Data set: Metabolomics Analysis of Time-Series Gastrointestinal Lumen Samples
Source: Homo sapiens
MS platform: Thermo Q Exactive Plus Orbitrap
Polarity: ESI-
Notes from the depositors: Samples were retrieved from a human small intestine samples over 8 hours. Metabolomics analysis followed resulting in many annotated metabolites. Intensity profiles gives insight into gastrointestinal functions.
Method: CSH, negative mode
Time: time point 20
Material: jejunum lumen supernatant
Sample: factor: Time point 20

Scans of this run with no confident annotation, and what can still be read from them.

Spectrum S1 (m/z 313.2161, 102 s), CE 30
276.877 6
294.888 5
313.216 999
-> Best ion formula, uncertain: C21H29O2-. A better scan would help confirm this.

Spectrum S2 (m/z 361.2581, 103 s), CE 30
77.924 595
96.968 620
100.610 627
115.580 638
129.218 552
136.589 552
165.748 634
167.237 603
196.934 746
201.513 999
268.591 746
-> Best ion formula, uncertain: C19H37O6-. A better scan would help confirm this. Much of the strong signal is not assigned to this ion.

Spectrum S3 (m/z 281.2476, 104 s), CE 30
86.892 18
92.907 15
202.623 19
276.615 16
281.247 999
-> Best ion formula, uncertain: C18H33O2-. A better scan would help confirm this.

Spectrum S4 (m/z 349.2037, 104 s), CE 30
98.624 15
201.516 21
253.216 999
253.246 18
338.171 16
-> Composition C20H29O5-; not identified further. A better scan would help confirm this.

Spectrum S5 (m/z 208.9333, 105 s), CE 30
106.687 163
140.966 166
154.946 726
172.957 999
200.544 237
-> Likely formula C7H5Cl3O ([M-H]-, ion C7H4Cl3O-). Estimated probability 0.85.
Assigned peaks: 172.957 C7H3Cl2O-

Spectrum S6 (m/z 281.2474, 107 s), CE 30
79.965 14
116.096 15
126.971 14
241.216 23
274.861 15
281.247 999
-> Best ion formula, uncertain: C18H33O2-. A better scan would help confirm this.

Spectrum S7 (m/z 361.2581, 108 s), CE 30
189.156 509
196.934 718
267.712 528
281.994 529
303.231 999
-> Best ion formula, uncertain: C19H37O6-. A better scan would help confirm this. Much of the strong signal is not assigned to this ion.

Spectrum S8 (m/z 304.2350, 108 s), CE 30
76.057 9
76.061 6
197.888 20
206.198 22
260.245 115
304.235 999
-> Best ion formula, uncertain: C20H31O2-. What was isolated is the M+1 isotope of that ion.

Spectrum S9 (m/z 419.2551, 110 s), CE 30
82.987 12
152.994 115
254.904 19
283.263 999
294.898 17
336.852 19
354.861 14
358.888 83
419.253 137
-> Tentative formulas, best first: C23H35N2O5- (59% of fragment height).

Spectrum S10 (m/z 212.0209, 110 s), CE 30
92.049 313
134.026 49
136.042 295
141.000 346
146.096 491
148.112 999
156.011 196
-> Unassigned. The spectrum may be mixed.

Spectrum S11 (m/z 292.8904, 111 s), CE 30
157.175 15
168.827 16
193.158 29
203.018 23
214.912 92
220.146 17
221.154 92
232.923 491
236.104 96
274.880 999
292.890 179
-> Reads as inorganic or metal-containing ion. Estimated probability 0.80. The spectrum may be mixed.

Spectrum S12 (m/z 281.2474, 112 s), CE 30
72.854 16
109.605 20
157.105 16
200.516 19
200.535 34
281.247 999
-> Best ion formula, uncertain: C18H33O2-. A better scan would help confirm this.

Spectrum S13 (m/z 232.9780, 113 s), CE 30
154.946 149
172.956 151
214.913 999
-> Reads as inorganic or metal-containing ion. Estimated probability 0.80. The spectrum may be mixed.

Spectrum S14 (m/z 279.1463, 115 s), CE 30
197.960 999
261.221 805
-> Best ion formula, uncertain: C12H23O7-. This ion alone may not settle the call. The spectrum may be mixed.

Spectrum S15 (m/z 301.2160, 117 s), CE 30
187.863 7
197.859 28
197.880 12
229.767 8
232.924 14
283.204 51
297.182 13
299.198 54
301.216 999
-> Best ion formula, uncertain: C20H29O2-. A better scan would help confirm this.

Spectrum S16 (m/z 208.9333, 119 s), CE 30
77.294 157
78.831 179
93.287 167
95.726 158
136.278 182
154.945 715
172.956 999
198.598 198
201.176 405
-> Likely formula C7H5Cl3O ([M-H]-, ion C7H4Cl3O-). A better scan would help confirm this. Estimated probability 0.79.
Assigned peaks: 172.956 C7H3Cl2O-

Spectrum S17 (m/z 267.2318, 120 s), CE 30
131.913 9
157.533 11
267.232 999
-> Best ion formula, uncertain: C17H31O2-. A better scan would help confirm this.

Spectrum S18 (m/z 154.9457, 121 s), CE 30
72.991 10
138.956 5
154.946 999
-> Best ion formula, uncertain: C7HCl2-. May be an in-source fragment.

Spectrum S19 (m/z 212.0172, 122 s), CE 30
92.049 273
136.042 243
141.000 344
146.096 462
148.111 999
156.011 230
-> No annotation. The spectrum may be mixed.

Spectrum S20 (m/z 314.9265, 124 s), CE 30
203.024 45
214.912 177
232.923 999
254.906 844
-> Reads as inorganic or metal-containing ion. Estimated probability 0.80.

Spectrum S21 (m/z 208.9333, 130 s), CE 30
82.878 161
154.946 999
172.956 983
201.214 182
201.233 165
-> Likely formula C7H5Cl3O ([M-H]-, ion C7H4Cl3O-). A better scan would help confirm this. Estimated probability 0.82.
Assigned peaks: 172.956 C7H3Cl2O-

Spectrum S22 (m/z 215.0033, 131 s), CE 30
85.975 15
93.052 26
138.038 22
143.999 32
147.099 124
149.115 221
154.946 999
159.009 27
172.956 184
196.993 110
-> Tentative formulas, best first: C10H9Cl2O- (52% of fragment height). Top candidate: [M-H]- of C10H10Cl2O. Assuming C10H9Cl2O-: fragment formulas: 196.993 C10H7Cl2-, 172.956 C7H3Cl2O-. The spectrum may be mixed.

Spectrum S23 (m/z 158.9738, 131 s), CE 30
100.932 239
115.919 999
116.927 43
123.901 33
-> Reads as inorganic or metal-containing ion. Estimated probability 0.80.

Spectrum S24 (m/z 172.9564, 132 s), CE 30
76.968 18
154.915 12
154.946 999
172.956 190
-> Best ion formula, uncertain: C7H3Cl2O-. May be an in-source fragment. Estimated probability 0.88.

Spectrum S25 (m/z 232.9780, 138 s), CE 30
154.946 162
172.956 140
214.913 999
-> Reads as inorganic or metal-containing ion. Estimated probability 0.80. The spectrum may be mixed.

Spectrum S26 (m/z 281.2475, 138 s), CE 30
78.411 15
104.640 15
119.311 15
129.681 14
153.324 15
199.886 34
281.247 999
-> Composition C18H33O2-; not identified further. A better scan would help confirm this.

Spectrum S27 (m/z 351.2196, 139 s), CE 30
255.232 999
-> Best ion formula, uncertain: C20H31O5-. A better scan would help confirm this.

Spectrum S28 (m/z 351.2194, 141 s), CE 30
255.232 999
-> Best ion formula, uncertain: C20H31O5-. A better scan would help confirm this.

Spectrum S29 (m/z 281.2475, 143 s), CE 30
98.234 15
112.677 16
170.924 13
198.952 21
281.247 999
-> Best ion formula, uncertain: C18H33O2-. A better scan would help confirm this.
